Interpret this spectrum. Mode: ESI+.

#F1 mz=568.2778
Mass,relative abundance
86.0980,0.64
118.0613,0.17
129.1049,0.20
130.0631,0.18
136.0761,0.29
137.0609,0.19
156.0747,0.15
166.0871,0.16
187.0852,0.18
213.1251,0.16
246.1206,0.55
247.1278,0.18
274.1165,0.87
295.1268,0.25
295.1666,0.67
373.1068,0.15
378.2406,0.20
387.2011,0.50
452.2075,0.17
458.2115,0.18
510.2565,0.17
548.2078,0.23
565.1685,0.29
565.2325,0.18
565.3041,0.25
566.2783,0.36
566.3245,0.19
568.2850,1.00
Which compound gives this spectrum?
Fragments with one fitting formula: 136.0761 C8H10NO+. Commonly read as 136.0761 (tyrosine immonium), though other structures fit. RT 3.2 min.

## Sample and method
Organism or sample type: Mus musculus
Acquired on: maXis
Preparation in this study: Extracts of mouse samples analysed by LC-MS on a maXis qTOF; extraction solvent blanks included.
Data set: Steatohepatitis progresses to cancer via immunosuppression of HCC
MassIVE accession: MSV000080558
